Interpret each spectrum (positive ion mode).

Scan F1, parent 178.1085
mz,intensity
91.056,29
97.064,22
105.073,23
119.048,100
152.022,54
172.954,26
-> Ion C8H12N5+, likely [M+H]+ of C8H11N5; structure open. RT 4.0 min.

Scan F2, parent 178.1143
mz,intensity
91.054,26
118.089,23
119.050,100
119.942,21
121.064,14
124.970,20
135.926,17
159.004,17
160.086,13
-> Unknown. RT 5.8 min.

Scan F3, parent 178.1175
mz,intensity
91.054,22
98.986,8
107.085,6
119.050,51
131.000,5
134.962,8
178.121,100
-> No confident match or formula. RT 6.4 min.

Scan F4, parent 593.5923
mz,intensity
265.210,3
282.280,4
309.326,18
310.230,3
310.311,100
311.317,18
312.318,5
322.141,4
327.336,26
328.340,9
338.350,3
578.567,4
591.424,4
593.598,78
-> [M+H]+ of C38H76N2O2; a weak lead is CCCCCCCCCCCCCCCCCC(=O)NCCNC(=O)CCCCCCCCCCCCCCCCC or something close to it. Class: Fatty Acyls. Confidence 0.52. RT 6.9 min.
Candidates for C38H76N2O2 [M+H]+, with the chance of each: CCCCCCCCCCCCCCCCCC(=O)NCCNC(=O)CCCCCCCCCCCCCCCCC (0.43); not listed (0.57)
Assigned peaks: 309.326: C20H41N2+; 310.311: C20H40NO+; 327.336: C20H43N2O+; 593.598: C38H77N2O2+ precursor

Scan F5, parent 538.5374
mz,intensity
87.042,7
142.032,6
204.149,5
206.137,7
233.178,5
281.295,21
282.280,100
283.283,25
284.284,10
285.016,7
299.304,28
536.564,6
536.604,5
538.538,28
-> Tentative composition C34H69N2O2+. What was isolated is the M+1 isotope of that ion. Confidence 0.68. RT 8.6 min.

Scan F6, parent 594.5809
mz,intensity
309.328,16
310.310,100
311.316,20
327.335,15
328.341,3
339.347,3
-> Formula candidates: C38H76NO3+ (49% of fragment height). Top candidate: [M+H]+ of C38H75NO3. RT 8.8 min.

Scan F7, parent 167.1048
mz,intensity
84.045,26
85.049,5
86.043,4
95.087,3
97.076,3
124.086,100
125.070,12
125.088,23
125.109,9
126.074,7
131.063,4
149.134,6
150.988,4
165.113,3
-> No annotation. RT 9.3 min.

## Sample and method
Instrument: maXis
Study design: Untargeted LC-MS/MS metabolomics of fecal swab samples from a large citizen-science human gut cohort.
Run type: blank
Data set: AmericanGut3K dataset
MassIVE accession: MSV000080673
